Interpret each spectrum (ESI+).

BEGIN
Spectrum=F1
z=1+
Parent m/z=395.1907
* 71.0494 (48) C4H7O+
* 75.0445 (89) C3H7O2+
* 81.0336 (54) C5H5O+
* 85.0286 (42) C4H5O2+
* 95.0492 (310) C6H7O+
* 97.0648 (23)
* 99.0441 (341) C5H7O2+
* 109.0288 (46) C6H5O2+
* 111.0441 (50) C6H7O2+
* 113.0597 (51) C6H9O2+
* 125.0598 (158) C7H9O2+
* 127.0756 (105) C7H11O2+
* 141.0544 (83) C7H9O3+
* 155.0704 (999) C8H11O3+
* 156.0742 (66)
* 173.0809 (113) C8H13O4+
END
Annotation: C17H31O10+; most likely C17H30O10 as [M+H]+. No structure assigned. Retention time: 5.2 min.
Chance of each structure for C17H30O10 [M+H]+: 10% COCC1OC(OC2C3COC(O3)C(OC)C2OC)C(OC)C(OC)C1O (in silico); 3% COCC1OC(OC2C3COC(O3)C(O)C2OC)C(OC)C(OC)C1OC (in silico); 3% COCC1OC(OC2C=C(OC)C(O)OC2CO)C(OC)C(OC)C1OC; 3% COCC1OC(OC2C3COC(O3)C(OC)C2OC)C(O)C(OC)C1OC (in silico); 81% not listed

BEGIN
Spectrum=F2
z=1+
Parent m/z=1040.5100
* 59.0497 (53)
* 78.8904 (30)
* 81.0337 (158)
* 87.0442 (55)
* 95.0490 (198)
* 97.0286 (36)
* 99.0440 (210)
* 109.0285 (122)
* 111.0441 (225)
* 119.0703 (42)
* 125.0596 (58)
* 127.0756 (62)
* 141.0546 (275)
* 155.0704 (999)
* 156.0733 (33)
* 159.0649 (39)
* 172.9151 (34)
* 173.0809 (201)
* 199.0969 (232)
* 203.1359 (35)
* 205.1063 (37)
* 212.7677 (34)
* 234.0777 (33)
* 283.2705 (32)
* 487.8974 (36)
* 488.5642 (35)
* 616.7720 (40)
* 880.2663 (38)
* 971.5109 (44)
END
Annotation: Fragments with one fitting formula: 155.0704 C8H11O3+, 141.0546 C7H9O3+, 127.0756 C7H11O2+, 125.0596 C7H9O2+, 111.0441 C6H7O2+, 109.0285 C6H5O2+, 99.0440 C5H7O2+, 95.0490 C6H7O+, 87.0442 C4H7O2+, 81.0337 C5H5O+, 59.0497 C3H7O+. Retention time: 5.2 min.

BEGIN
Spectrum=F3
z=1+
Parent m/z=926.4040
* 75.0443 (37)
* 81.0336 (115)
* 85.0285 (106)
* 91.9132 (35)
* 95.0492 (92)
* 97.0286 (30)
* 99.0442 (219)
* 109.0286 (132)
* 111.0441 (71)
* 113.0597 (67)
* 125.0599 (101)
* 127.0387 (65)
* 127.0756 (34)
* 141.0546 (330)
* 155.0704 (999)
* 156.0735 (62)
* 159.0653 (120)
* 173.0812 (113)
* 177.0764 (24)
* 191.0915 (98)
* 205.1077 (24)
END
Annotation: Fragments with one fitting formula: 159.0653 C7H11O4+, 155.0704 C8H11O3+, 141.0546 C7H9O3+, 125.0599 C7H9O2+, 113.0597 C6H9O2+, 111.0441 C6H7O2+, 109.0286 C6H5O2+, 99.0442 C5H7O2+, 95.0492 C6H7O+, 85.0285 C4H5O2+, 81.0336 C5H5O+. Retention time: 5.2 min.

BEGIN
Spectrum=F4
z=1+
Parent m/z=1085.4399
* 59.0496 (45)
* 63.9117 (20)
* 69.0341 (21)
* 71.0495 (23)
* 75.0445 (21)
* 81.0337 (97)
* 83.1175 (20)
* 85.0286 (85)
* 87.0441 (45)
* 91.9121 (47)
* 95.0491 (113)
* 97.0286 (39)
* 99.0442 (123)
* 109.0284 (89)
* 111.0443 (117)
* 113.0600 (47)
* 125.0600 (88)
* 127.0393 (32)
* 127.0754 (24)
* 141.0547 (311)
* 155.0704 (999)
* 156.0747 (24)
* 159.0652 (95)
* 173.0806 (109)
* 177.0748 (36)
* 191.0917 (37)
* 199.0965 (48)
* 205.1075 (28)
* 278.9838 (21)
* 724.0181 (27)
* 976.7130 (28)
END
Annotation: Fragments with one fitting formula: 155.0704 C8H11O3+, 141.0547 C7H9O3+, 125.0600 C7H9O2+, 111.0443 C6H7O2+, 109.0284 C6H5O2+, 99.0442 C5H7O2+, 95.0491 C6H7O+, 85.0286 C4H5O2+, 81.0337 C5H5O+. Retention time: 5.2 min.

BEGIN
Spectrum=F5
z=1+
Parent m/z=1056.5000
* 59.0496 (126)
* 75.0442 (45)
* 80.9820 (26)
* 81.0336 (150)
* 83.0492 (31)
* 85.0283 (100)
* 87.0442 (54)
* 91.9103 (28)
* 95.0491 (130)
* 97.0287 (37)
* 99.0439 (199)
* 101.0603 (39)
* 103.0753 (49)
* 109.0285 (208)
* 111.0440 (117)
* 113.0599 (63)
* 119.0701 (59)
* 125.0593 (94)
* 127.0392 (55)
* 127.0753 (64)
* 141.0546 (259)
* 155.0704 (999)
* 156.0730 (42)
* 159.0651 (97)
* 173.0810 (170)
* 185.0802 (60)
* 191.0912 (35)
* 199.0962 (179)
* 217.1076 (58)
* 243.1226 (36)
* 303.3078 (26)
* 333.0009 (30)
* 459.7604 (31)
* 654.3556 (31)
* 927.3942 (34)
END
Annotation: Fragments with one fitting formula: 155.0704 C8H11O3+, 141.0546 C7H9O3+, 127.0753 C7H11O2+, 127.0392 C6H7O3+, 119.0701 C5H11O3+, 113.0599 C6H9O2+, 111.0440 C6H7O2+, 109.0285 C6H5O2+, 99.0439 C5H7O2+, 95.0491 C6H7O+, 87.0442 C4H7O2+, 85.0283 C4H5O2+, 81.0336 C5H5O+, 59.0496 C3H7O+. Retention time: 5.2 min.

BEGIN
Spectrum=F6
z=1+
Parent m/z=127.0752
* 53.0391 (17)
* 55.0184 (11)
* 65.0390 (20) C5H5+ loss of C2H6O2
* 67.0546 (81) C5H7+ loss of C2H4O2
* 69.0338 (21) C4H5O+ loss of C3H6O
* 71.0494 (34) C4H7O+ loss of C3H4O
* 81.0337 (171) C5H5O+ loss of C2H6O
* 82.0414 (14)
* 83.0493 (12)
* 85.0285 (16)
* 95.0492 (501) C6H7O+ loss of CH4O
* 96.0524 (14)
* 97.0285 (14)
* 97.0648 (134) C6H9O+ loss of CH2O
* 99.0441 (15)
* 109.0284 (24)
* 112.0519 (41)
* 127.0753 (999) C7H11O2+ precursor
END
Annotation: C7H11O2+; most likely C7H10O2 as [M+H]+. No structure assigned. Retention time: 5.2 min.

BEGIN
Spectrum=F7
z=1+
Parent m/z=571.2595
* 71.0496 (46) C4H7O+
* 75.0443 (63) C3H7O2+
* 81.0337 (82) C5H5O+
* 85.0286 (79) C4H5O2+
* 87.0442 (36)
* 95.0492 (179) C6H7O+
* 97.0285 (21)
* 99.0441 (260) C5H7O2+
* 109.0284 (69) C6H5O2+
* 111.0440 (76) C6H7O2+
* 113.0596 (49) C6H9O2+
* 125.0599 (123) C7H9O2+
* 127.0392 (43) C6H7O3+
* 127.0755 (110) C7H11O2+
* 141.0548 (198) C7H9O3+
* 155.0704 (999) C8H11O3+
* 156.0740 (46)
* 159.0655 (59) C7H11O4+
* 173.0806 (113) C8H13O4+
END
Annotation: Tentative composition C24H43O15+. Retention time: 5.2 min.

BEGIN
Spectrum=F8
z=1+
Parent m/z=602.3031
* 59.0496 (49) C3H7O+
* 71.0495 (40)
* 75.0443 (44) C3H7O2+
* 81.0337 (137) C5H5O+
* 85.0285 (34)
* 87.0442 (58) C4H7O2+
* 91.9117 (33)
* 95.0492 (135) C6H7O+
* 97.0284 (48) C5H5O2+
* 99.0441 (239) C5H7O2+
* 109.0285 (64) C6H5O2+
* 111.0440 (100) C6H7O2+
* 113.0599 (82) C6H9O2+
* 119.0704 (46) C5H11O3+
* 125.0598 (76) C7H9O2+
* 127.0756 (79) C7H11O2+
* 141.0546 (148) C7H9O3+
* 155.0704 (999) C8H11O3+
* 156.0739 (47)
* 159.0655 (38)
* 173.0811 (164) C8H13O4+
* 205.1074 (60) C9H17O5+
END
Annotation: C25H48NO15+; most likely C25H44O15 as [M+NH4]+. No structure assigned. Retention time: 5.2 min.

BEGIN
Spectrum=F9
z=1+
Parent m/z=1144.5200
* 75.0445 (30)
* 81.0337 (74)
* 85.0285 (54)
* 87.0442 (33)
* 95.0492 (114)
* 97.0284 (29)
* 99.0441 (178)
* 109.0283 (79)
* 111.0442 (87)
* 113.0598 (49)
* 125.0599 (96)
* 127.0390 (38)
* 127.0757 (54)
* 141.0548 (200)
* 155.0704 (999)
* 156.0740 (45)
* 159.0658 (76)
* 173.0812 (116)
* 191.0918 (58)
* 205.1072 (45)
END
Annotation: Fragments with one fitting formula: 155.0704 C8H11O3+, 141.0548 C7H9O3+, 127.0757 C7H11O2+, 125.0599 C7H9O2+, 111.0442 C6H7O2+, 109.0283 C6H5O2+, 99.0441 C5H7O2+, 95.0492 C6H7O+, 85.0285 C4H5O2+, 81.0337 C5H5O+. Retention time: 5.2 min.

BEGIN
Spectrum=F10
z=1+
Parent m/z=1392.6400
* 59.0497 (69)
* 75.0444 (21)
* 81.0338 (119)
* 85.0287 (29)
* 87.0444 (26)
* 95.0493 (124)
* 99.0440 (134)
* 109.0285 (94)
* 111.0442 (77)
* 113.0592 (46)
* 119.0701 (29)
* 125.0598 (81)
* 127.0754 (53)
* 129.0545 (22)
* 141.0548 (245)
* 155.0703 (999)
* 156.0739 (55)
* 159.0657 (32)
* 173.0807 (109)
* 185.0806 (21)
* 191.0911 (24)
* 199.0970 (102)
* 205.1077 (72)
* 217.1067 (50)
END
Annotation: Fragments with one fitting formula: 155.0703 C8H11O3+, 141.0548 C7H9O3+, 127.0754 C7H11O2+, 125.0598 C7H9O2+, 111.0442 C6H7O2+, 109.0285 C6H5O2+, 99.0440 C5H7O2+, 95.0493 C6H7O+, 81.0338 C5H5O+, 59.0497 C3H7O+. Retention time: 5.2 min.

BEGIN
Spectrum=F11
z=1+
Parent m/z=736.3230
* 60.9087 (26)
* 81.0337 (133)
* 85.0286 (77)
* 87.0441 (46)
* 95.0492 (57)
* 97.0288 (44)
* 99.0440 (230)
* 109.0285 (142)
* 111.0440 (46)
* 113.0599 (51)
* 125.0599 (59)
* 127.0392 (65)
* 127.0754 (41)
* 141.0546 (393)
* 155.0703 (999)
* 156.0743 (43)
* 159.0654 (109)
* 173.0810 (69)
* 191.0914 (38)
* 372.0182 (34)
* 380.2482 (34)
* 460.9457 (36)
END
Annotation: Fragments with one fitting formula: 159.0654 C7H11O4+, 155.0703 C8H11O3+, 141.0546 C7H9O3+, 127.0392 C6H7O3+, 125.0599 C7H9O2+, 113.0599 C6H9O2+, 109.0285 C6H5O2+, 99.0440 C5H7O2+, 95.0492 C6H7O+, 85.0286 C4H5O2+, 81.0337 C5H5O+. Retention time: 5.2 min.

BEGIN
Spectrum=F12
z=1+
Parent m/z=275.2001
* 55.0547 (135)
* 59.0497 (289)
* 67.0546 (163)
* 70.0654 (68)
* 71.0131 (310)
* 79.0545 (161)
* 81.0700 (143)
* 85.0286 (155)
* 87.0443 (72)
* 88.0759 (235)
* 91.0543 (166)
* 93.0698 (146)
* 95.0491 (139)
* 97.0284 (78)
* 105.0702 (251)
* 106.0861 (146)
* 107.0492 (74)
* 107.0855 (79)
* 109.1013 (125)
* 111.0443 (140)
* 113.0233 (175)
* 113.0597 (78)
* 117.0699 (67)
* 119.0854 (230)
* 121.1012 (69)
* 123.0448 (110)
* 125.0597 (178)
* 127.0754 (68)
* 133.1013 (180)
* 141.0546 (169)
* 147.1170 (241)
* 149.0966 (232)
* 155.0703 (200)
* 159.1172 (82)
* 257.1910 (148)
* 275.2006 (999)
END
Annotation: Fragments with one fitting formula: 159.1172 C12H15+, 149.0966 C10H13O+, 147.1170 C11H15+, 133.1013 C10H13+, 127.0754 C7H11O2+, 125.0597 C7H9O2+, 123.0448 C7H7O2+, 121.1012 C9H13+, 119.0854 C9H11+, 117.0699 C9H9+, 113.0597 C6H9O2+, 111.0443 C6H7O2+, 109.1013 C8H13+, 107.0855 C8H11+, 107.0492 C7H7O+, 105.0702 C8H9+, 97.0284 C5H5O2+, 95.0491 C6H7O+, 93.0698 C7H9+, 91.0543 C7H7+, 87.0443 C4H7O2+, 85.0286 C4H5O2+, 81.0700 C6H9+, 79.0545 C6H7+, 71.0131 C3H3O2+, 70.0654 C4H8N+, 67.0546 C5H7+, 59.0497 C3H7O+, 55.0547 C4H7+. Retention time: 5.2 min.

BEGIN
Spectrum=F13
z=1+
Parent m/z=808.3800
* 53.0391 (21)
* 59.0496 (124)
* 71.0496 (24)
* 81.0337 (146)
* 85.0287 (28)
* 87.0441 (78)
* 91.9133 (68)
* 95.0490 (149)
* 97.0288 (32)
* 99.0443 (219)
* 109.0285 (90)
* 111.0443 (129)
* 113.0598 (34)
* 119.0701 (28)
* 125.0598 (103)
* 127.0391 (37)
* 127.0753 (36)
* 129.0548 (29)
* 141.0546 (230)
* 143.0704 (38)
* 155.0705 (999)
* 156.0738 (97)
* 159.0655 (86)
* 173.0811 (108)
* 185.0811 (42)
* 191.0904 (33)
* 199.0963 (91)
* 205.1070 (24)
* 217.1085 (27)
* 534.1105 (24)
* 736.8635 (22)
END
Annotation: Fragments with one fitting formula: 159.0655 C7H11O4+, 155.0705 C8H11O3+, 141.0546 C7H9O3+, 125.0598 C7H9O2+, 111.0443 C6H7O2+, 109.0285 C6H5O2+, 99.0443 C5H7O2+, 95.0490 C6H7O+, 87.0441 C4H7O2+, 81.0337 C5H5O+, 59.0496 C3H7O+. Retention time: 5.2 min.

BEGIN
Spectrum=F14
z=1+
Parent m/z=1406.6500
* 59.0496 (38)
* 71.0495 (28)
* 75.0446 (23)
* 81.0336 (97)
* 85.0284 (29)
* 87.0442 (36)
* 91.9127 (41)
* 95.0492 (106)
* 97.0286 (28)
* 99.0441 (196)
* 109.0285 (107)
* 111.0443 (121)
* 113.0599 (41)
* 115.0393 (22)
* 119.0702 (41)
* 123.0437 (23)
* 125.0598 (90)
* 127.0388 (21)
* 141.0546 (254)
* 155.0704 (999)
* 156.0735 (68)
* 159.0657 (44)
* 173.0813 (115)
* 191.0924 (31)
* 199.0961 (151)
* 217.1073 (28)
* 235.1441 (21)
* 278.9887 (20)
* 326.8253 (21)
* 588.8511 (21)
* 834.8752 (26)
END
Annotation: Fragments with one fitting formula: 155.0704 C8H11O3+, 141.0546 C7H9O3+, 125.0598 C7H9O2+, 111.0443 C6H7O2+, 109.0285 C6H5O2+, 99.0441 C5H7O2+, 95.0492 C6H7O+, 81.0336 C5H5O+. Retention time: 5.2 min.

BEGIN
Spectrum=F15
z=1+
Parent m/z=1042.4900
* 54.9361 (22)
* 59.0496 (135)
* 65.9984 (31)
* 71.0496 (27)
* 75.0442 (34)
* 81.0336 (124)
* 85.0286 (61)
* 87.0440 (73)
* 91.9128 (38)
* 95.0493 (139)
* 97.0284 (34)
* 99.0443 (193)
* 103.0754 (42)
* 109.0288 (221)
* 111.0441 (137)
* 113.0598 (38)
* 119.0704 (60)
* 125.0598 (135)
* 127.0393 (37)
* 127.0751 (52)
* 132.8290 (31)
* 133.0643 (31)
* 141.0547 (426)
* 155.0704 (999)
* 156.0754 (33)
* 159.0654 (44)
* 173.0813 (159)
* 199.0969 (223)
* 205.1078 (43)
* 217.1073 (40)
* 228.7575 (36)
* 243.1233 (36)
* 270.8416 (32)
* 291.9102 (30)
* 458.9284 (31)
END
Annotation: Fragments with one fitting formula: 155.0704 C8H11O3+, 141.0547 C7H9O3+, 125.0598 C7H9O2+, 119.0704 C5H11O3+, 111.0441 C6H7O2+, 109.0288 C6H5O2+, 99.0443 C5H7O2+, 95.0493 C6H7O+, 87.0440 C4H7O2+, 85.0286 C4H5O2+, 81.0336 C5H5O+, 59.0496 C3H7O+. Retention time: 5.2 min.

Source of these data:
Source: Homo sapiens
Mass spectrometer: Q Exactive
Run details: material: saliva; time: waking; extract: 80% methanol
Data set: SEED - Saliva Dataset
MassIVE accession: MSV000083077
